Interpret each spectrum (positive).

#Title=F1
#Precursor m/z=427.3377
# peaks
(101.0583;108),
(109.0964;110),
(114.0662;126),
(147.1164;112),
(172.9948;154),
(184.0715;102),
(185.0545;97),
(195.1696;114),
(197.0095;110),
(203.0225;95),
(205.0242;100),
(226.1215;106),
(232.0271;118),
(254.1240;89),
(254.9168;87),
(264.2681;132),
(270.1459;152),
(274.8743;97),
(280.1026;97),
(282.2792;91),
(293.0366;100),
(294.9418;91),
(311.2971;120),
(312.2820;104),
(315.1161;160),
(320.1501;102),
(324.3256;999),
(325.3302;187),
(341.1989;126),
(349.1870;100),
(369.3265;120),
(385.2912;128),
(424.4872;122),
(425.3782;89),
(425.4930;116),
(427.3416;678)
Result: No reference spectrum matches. Formula: undetermined. Neutral losses: C3H6 to 385.2912. Small ions: 147.1164 C11H15+. It comes off at 538 s.

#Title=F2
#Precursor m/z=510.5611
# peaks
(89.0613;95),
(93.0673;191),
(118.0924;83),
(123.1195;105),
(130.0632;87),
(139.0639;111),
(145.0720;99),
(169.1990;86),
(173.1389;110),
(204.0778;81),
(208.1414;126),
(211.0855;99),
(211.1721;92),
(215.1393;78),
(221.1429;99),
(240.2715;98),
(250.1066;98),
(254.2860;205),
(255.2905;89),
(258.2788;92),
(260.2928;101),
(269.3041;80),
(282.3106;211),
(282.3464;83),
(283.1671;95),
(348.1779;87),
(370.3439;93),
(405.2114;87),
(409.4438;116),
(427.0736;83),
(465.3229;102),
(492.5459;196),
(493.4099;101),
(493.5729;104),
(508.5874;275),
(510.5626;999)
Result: Ion formula probably C34H72NO+. A better scan would help confirm this. It comes off at 542 s.

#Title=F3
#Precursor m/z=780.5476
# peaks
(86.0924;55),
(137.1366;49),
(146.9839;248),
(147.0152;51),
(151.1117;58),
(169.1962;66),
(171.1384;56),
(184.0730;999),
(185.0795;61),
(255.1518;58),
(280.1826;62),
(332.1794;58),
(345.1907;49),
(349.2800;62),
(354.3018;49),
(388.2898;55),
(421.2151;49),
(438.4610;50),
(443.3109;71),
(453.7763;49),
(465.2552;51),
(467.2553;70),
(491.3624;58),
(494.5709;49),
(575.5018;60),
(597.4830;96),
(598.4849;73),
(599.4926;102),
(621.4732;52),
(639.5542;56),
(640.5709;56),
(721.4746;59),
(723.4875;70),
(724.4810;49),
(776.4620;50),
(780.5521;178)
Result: Probably PC 36:5, C44H78NO8P, as [M+H]+. A better scan would help confirm this. It comes off at 576 s.

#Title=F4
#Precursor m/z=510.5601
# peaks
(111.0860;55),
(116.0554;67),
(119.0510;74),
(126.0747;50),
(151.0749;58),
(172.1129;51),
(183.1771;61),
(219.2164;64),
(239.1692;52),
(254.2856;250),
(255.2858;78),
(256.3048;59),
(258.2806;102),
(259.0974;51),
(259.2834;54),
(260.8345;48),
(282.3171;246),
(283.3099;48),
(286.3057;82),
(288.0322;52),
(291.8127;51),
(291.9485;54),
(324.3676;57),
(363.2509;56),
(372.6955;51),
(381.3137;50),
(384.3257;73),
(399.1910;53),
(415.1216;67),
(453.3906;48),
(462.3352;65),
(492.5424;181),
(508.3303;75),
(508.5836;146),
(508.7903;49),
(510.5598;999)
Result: Peaks explained: 282.3171 C19H40N+, 258.2806 C16H36NO+, 254.2856 C17H36N+. Ion formula probably C34H72NO+. It comes off at 573 s.

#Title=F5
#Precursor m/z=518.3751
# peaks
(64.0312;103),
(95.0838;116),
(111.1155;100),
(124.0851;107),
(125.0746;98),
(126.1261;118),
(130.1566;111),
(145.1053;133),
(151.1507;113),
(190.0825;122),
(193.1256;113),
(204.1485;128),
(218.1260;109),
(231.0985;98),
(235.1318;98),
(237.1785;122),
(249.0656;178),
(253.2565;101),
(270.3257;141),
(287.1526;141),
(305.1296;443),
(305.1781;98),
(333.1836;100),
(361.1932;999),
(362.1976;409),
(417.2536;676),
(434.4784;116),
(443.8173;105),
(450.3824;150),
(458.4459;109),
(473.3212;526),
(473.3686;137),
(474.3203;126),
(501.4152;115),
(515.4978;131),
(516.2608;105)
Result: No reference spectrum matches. Formula: undetermined. Small ions: 111.1155 C8H15+. It comes off at 600 s.

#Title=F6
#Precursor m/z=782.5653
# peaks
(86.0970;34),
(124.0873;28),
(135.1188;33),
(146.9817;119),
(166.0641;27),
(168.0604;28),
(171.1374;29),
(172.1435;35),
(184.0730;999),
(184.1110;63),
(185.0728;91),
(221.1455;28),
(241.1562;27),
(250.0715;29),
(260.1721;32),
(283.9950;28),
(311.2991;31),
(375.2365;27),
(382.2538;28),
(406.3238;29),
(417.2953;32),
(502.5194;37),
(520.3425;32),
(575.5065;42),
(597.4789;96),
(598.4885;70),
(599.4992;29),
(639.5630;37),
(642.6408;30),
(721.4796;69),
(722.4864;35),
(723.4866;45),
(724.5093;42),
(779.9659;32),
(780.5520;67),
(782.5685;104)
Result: Fragment formulas: 575.5065 C37H67O4+, 184.1110 C13H14N+, 184.0730 C5H15NO4P+. Ion formula probably C44H81NO8P+. Class: Glycerophospholipids. It comes off at 586 s.

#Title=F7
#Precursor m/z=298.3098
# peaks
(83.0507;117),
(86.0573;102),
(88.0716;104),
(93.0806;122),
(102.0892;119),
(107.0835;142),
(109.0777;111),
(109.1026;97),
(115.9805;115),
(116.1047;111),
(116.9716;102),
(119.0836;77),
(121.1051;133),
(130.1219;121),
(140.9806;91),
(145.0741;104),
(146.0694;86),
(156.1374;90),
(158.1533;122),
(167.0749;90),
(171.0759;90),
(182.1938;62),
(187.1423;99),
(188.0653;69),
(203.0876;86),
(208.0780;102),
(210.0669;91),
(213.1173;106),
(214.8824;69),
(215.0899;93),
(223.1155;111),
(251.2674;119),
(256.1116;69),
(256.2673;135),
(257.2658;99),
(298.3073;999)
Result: Main product ions: 158.1533 C9H20NO+, 130.1219 C7H16NO+. Ion formula probably C19H40NO+. Much of the strong signal is not assigned to this ion. It comes off at 567 s.

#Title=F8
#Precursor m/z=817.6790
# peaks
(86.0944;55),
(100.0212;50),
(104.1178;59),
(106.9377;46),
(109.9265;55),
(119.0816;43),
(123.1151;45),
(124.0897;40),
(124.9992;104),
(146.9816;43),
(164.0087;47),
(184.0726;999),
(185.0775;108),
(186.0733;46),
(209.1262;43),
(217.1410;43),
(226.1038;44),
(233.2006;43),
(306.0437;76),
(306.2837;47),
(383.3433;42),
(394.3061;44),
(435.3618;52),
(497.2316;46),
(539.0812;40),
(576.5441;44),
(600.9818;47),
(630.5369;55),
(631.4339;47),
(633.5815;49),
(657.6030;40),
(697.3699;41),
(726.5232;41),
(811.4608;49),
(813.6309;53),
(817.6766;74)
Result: Assigned ions: 576.5441 C34H75NO3P+, 394.3061 C20H45NO4P+, 233.2006 C15H25N2+, 184.0726 C5H15NO4P+, 119.0816 C4H11N2O2+. Ion formula probably C46H94N2O7P+. Class: Glycerophospholipids. It comes off at 593 s.

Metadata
Organism: Pseudomonas aeruginosa
Instrument: maXis
Sample: strain: PACF09; treatment: no bicarbonate (control)
Dataset: Bicarbonate and Pseudomonas 3D
